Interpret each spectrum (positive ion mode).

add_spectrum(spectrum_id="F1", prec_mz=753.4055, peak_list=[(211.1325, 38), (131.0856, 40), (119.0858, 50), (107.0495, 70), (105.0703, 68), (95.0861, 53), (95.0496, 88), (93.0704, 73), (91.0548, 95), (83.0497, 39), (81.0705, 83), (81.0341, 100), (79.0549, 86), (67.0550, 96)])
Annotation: Fragments with one fitting formula: 131.0856 C10H11+, 119.0858 C9H11+, 107.0495 C7H7O+, 105.0703 C8H9+, 95.0861 C7H11+, 95.0496 C6H7O+, 93.0704 C7H9+, 91.0548 C7H7+. Commonly read as 91.0548 (benzyl or tropylium), though other structures fit. Collision energy 27.5.

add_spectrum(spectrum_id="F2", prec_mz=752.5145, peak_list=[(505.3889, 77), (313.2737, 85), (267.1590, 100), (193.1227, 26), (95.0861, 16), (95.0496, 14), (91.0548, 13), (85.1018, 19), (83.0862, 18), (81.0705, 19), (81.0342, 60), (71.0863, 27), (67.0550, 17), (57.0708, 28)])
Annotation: Fragments with one fitting formula: 95.0861 C7H11+, 95.0496 C6H7O+, 91.0548 C7H7+. Formula candidates: C42H76NO6P2+ (66% of fragment height). Collision energy 27.5.

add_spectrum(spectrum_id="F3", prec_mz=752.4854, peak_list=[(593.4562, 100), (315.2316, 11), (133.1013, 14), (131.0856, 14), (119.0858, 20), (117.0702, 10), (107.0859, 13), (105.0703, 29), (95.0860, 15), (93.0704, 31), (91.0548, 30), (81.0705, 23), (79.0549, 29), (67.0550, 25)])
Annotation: Tentative composition C41H71NO9P+. Confidence 0.80. Collision energy 27.5.
Peaks:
- 67.0550: C5H7+
- 79.0549: C6H7+
- 81.0705: C6H9+
- 91.0548: C7H7+
- 93.0704: C7H9+
- 95.0860: C7H11+
- 105.0703: C8H9+
- 107.0859: C8H11+
- 117.0702: C9H9+
- 119.0858: C9H11+
- 131.0856: C10H11+
- 133.1013: C10H13+
- 315.2316: C21H31O2+

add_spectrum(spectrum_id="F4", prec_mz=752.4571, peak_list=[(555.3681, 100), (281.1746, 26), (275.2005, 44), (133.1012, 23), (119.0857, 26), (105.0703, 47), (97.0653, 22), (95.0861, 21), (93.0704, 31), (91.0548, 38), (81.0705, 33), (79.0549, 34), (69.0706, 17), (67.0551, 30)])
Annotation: Tentative composition C40H66NO12+. Confidence 0.58. Collision energy 27.5.
Peaks:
- 67.0551: C5H7+
- 69.0706: C5H9+
- 79.0549: C6H7+
- 81.0705: C6H9+
- 91.0548: C7H7+
- 93.0704: C7H9+
- 95.0861: C7H11+
- 97.0653: C6H9O+
- 105.0703: C8H9+
- 119.0857: C9H11+
- 133.1012: C10H13+
- 275.2005: C18H27O2+
- 281.1746: C16H25O4+
- 555.3681: C34H51O6+

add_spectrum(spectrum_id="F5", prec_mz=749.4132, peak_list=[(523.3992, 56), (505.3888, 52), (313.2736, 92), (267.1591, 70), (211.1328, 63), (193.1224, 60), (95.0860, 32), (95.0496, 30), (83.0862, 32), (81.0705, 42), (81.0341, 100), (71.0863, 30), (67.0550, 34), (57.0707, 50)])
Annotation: Fragments with one fitting formula: 95.0860 C7H11+, 95.0496 C6H7O+. Collision energy 27.5.

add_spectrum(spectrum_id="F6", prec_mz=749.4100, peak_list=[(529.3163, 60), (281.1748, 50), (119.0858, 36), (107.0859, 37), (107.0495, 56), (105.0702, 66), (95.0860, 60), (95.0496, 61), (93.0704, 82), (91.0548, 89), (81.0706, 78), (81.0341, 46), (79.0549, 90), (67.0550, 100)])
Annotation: Tentative composition C40H61O13+. Confidence 0.63. Collision energy 27.5.
Peaks:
- 67.0550: C5H7+
- 79.0549: C6H7+
- 81.0341: C5H5O+
- 81.0706: C6H9+
- 91.0548: C7H7+
- 93.0704: C7H9+
- 95.0496: C6H7O+
- 95.0860: C7H11+
- 105.0702: C8H9+
- 107.0495: C7H7O+
- 107.0859: C8H11+
- 119.0858: C9H11+
- 281.1748: C16H25O4+
- 529.3163: C31H45O7+

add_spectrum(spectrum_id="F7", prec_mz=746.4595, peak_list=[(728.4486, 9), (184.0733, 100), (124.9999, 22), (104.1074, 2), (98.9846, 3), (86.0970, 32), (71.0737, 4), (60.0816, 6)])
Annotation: A weak lead: PC 30:4;O3, C38H68NO11P, [M+H]+. Confidence 0.56. Collision energy 27.5.
Peaks:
- 60.0816: C3H10N+
- 86.0970: C5H12N+
- 124.9999: C2H6O4P+
- 184.0733: C5H15NO4P+
- 728.4486: C38H67NO10P+ loss of H2O

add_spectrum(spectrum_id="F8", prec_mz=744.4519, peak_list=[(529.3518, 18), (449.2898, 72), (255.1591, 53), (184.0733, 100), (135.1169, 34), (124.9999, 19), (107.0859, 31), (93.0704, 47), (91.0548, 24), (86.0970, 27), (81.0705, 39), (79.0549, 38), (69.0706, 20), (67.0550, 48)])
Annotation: Fragments with one fitting formula: 135.1169 C10H15+, 107.0859 C8H11+, 93.0704 C7H9+, 91.0548 C7H7+. Commonly read as 91.0548 (benzyl or tropylium), though other structures fit. Collision energy 27.5.

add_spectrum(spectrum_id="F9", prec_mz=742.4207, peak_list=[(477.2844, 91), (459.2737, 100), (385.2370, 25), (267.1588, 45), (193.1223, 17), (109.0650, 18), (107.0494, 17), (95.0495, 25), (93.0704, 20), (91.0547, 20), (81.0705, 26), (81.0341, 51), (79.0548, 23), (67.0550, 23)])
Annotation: Fragments with one fitting formula: 109.0650 C7H9O+, 107.0494 C7H7O+, 95.0495 C6H7O+, 93.0704 C7H9+, 91.0547 C7H7+. Commonly read as 91.0547 (benzyl or tropylium), though other structures fit. Collision energy 27.5.

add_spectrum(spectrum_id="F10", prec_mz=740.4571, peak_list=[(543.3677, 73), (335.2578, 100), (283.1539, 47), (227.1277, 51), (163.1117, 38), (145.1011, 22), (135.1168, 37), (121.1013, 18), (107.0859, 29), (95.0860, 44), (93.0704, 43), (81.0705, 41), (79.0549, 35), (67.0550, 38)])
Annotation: Tentative composition C39H66NO12+. Confidence 0.64. Collision energy 27.5.
Peaks:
- 67.0550: C5H7+
- 79.0549: C6H7+
- 81.0705: C6H9+
- 93.0704: C7H9+
- 95.0860: C7H11+
- 107.0859: C8H11+
- 121.1013: C9H13+
- 135.1168: C10H15+
- 145.1011: C11H13+
- 163.1117: C11H15O+
- 227.1277: C12H19O4+
- 283.1539: C15H23O5+
- 335.2578: C21H35O3+
- 543.3677: C33H51O6+

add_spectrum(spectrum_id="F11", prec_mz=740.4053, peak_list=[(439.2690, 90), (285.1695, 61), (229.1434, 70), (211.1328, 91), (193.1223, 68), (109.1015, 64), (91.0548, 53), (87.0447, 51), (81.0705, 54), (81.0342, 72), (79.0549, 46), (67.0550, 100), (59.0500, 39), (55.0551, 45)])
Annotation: Fragments with one fitting formula: 109.1015 C8H13+, 91.0548 C7H7+. Commonly read as 91.0548 (benzyl or tropylium), though other structures fit. Collision energy 27.5.

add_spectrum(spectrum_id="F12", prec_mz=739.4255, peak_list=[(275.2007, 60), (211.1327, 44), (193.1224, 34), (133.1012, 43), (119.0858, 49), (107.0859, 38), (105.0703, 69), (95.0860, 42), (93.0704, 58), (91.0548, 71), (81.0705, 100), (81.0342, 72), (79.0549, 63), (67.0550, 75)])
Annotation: Tentative composition C39H63O13+. Confidence 0.55. Collision energy 27.5.
Peaks:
- 67.0550: C5H7+
- 79.0549: C6H7+
- 81.0342: C5H5O+
- 81.0705: C6H9+
- 91.0548: C7H7+
- 93.0704: C7H9+
- 95.0860: C7H11+
- 105.0703: C8H9+
- 107.0859: C8H11+
- 119.0858: C9H11+
- 133.1012: C10H13+
- 193.1224: C12H17O2+
- 211.1327: C12H19O3+
- 275.2007: C18H27O2+

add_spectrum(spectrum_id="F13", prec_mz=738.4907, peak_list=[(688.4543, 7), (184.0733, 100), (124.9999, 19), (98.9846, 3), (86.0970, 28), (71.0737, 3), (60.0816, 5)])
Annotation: Formula candidates: C37H73NO11P+ (83% of fragment height); C42H69NNaO8+ (83% of fragment height). Assuming C37H73NO11P+: main product ions: 688.4543 C36H67NO9P+, 184.0733 C5H15NO4P+, 124.9999 C2H6O4P+, 86.0970 C5H12N+, 60.0816 C3H10N+. Collision energy 27.5.

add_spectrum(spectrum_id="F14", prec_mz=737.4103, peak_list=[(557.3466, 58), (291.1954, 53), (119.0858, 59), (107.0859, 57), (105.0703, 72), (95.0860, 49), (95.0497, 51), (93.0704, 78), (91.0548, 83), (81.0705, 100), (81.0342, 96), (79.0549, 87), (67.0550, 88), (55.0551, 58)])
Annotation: Tentative composition C39H61O13+. Confidence 0.89. Collision energy 27.5.
Peaks:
- 55.0551: C4H7+
- 67.0550: C5H7+
- 79.0549: C6H7+
- 81.0342: C5H5O+
- 81.0705: C6H9+
- 91.0548: C7H7+
- 93.0704: C7H9+
- 95.0497: C6H7O+
- 95.0860: C7H11+
- 105.0703: C8H9+
- 107.0859: C8H11+
- 119.0858: C9H11+
- 291.1954: C18H27O3+
- 557.3466: C33H49O7+

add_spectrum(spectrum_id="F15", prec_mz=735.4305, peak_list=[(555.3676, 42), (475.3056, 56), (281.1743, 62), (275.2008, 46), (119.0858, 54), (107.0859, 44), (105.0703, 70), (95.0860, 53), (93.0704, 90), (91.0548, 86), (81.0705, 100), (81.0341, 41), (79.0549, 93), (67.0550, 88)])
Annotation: Mass differences fit C6H12O6 to 555.3676. Fragments with one fitting formula: 119.0858 C9H11+, 107.0859 C8H11+, 105.0703 C8H9+, 95.0860 C7H11+, 93.0704 C7H9+, 91.0548 C7H7+. Commonly read as 91.0548 (benzyl or tropylium), though other structures fit. Collision energy 27.5.

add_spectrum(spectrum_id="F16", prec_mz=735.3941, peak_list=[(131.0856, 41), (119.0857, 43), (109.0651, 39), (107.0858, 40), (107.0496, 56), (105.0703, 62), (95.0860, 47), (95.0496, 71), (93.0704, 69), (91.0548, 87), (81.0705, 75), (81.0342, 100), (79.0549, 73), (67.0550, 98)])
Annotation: Fragments with one fitting formula: 131.0856 C10H11+, 119.0857 C9H11+, 109.0651 C7H9O+, 107.0858 C8H11+, 107.0496 C7H7O+, 105.0703 C8H9+, 95.0860 C7H11+, 95.0496 C6H7O+, 93.0704 C7H9+, 91.0548 C7H7+. Commonly read as 91.0548 (benzyl or tropylium), though other structures fit. Collision energy 27.5.

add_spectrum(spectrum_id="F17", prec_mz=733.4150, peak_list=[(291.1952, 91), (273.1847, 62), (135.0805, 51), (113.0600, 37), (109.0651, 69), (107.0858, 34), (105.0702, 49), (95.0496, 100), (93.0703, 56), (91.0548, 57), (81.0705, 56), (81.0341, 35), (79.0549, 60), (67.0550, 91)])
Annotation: Fragments with one fitting formula: 135.0805 C9H11O+, 113.0600 C6H9O2+, 109.0651 C7H9O+, 107.0858 C8H11+, 105.0702 C8H9+, 95.0496 C6H7O+, 93.0703 C7H9+, 91.0548 C7H7+. Commonly read as 91.0548 (benzyl or tropylium), though other structures fit. Collision energy 27.5.

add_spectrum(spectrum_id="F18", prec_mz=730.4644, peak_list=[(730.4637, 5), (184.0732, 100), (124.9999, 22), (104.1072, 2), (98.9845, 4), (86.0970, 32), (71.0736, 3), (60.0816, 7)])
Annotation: Probably PC 30:4;O2, C38H69NO10P, as [M]+. Confidence 0.86. Collision energy 27.5.
Peaks:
- 60.0816: C3H10N+
- 86.0970: C5H12N+
- 124.9999: C2H6O4P+
- 184.0732: C5H15NO4P+
- 730.4637: precursor

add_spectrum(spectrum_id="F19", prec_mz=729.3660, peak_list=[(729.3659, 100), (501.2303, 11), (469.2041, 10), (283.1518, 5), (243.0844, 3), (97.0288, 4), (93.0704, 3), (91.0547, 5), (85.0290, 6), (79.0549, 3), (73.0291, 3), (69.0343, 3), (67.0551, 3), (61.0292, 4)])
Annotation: Fragments with one fitting formula: 97.0288 C5H5O2+, 93.0704 C7H9+, 91.0547 C7H7+, 85.0290 C4H5O2+. Commonly read as 91.0547 (benzyl or tropylium), though other structures fit. Formula candidates: C34H58NaO15+ (73% of fragment height). Collision energy 27.5.

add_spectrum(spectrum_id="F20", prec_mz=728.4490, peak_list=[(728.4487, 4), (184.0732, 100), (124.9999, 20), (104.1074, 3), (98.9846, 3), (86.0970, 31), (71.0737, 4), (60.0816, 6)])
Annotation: A weak lead: PS 32:4, C38H66NO10P, [M+H]+. Confidence 0.67. Collision energy 27.5.
Peaks:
- 60.0816: C3H10N+
- 86.0970: C5H12N+
- 124.9999: C2H6O4P+
- 184.0732: C5H15NO4P+
- 728.4487: precursor

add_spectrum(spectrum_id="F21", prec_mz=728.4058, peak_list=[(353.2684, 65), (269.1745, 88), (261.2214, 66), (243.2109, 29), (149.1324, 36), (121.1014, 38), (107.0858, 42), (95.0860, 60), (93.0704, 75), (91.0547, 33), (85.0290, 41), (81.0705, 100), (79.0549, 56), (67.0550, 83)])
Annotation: Fragments with one fitting formula: 149.1324 C11H17+, 121.1014 C9H13+, 107.0858 C8H11+, 95.0860 C7H11+, 93.0704 C7H9+, 91.0547 C7H7+, 85.0290 C4H5O2+. Commonly read as 91.0547 (benzyl or tropylium), though other structures fit. Collision energy 27.5.

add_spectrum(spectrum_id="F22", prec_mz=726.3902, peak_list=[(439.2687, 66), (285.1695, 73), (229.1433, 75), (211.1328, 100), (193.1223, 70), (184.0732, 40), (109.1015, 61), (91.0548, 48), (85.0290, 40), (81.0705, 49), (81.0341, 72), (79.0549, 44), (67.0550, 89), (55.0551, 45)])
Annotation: Fragments with one fitting formula: 109.1015 C8H13+, 91.0548 C7H7+. Commonly read as 91.0548 (benzyl or tropylium), though other structures fit. Collision energy 27.5.

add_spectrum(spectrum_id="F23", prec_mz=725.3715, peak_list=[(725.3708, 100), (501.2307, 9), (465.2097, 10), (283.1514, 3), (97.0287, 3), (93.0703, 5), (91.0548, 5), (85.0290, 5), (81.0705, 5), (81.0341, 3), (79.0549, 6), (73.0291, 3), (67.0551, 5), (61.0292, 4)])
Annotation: Fragments with one fitting formula: 97.0287 C5H5O2+, 93.0703 C7H9+. Collision energy 27.5.

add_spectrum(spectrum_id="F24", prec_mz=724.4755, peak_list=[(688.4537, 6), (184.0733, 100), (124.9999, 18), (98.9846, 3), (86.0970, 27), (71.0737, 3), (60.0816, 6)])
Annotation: Formula candidates: C36H71NO11P+ (66% of fragment height); C41H67NNaO8+ (66% of fragment height). Assuming C36H71NO11P+: fragments: 688.4537 C36H67NO9P+, 184.0733 C5H15NO4P+, 124.9999 C2H6O4P+, 86.0970 C5H12N+, 60.0816 C3H10N+. Collision energy 27.5.

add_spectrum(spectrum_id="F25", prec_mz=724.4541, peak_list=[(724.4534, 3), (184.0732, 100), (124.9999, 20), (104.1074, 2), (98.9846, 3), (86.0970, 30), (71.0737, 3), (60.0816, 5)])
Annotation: Formula candidates: C39H67NO9P+ (80% of fragment height). If right, neutral C39H66NO9P, [M+H]+. Assuming C39H67NO9P+: fragment formulas: 184.0732 C5H15NO4P+, 124.9999 C2H6O4P+, 86.0970 C5H12N+, 60.0816 C3H10N+. Collision energy 27.5.

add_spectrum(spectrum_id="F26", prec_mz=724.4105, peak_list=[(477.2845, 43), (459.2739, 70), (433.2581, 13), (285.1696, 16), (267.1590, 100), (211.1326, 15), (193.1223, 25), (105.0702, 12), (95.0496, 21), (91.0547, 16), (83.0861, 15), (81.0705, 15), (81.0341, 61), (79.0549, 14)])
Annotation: Fragments with one fitting formula: 105.0702 C8H9+, 95.0496 C6H7O+, 91.0547 C7H7+. Commonly read as 91.0547 (benzyl or tropylium), though other structures fit. Formula candidates: C38H64NO8P2+ (84% of fragment height). Collision energy 27.5.

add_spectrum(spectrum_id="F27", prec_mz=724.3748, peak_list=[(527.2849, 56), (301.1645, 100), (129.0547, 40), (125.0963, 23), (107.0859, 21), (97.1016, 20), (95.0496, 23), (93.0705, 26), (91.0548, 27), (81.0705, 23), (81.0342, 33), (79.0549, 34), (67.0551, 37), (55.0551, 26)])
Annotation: Ion C33H58NO16+, likely [M+NH4]+ of C33H54O16; structure open. Confidence 0.76. Collision energy 27.5.
Peaks:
- 55.0551: C4H7+
- 67.0551: C5H7+
- 79.0549: C6H7+
- 81.0342: C5H5O+
- 81.0705: C6H9+
- 91.0548: C7H7+
- 93.0705: C7H9+
- 95.0496: C6H7O+
- 97.1016: C7H13+
- 107.0859: C8H11+
- 125.0963: C8H13O+
- 129.0547: C6H9O3+
- 301.1645: C15H25O6+
- 527.2849: C27H43O10+

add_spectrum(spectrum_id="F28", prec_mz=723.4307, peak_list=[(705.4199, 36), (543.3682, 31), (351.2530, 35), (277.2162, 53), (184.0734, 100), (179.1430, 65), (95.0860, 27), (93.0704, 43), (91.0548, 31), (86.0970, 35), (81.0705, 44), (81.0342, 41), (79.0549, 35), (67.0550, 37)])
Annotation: Mass differences fit H2O to 705.4199, C6H12O6 to 543.3682. Fragments with one fitting formula: 95.0860 C7H11+, 93.0704 C7H9+, 91.0548 C7H7+. Commonly read as 91.0548 (benzyl or tropylium), though other structures fit. Collision energy 27.5.

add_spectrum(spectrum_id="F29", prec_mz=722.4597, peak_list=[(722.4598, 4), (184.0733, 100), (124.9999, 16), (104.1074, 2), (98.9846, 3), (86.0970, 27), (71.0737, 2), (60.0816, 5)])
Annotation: Probably PC 28:2;O3, C36H68NO11P, as [M+H]+. Confidence 0.70. Collision energy 27.5.
Peaks:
- 60.0816: C3H10N+
- 86.0970: C5H12N+
- 124.9999: C2H6O4P+
- 184.0733: C5H15NO4P+
- 722.4598: precursor

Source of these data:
Species named by the depositors: Carya illinoinensis
MS platform: Q Exactive
Dataset: Reference metabolome of Carya illinoinensis, several tissues, redundant spectra removed
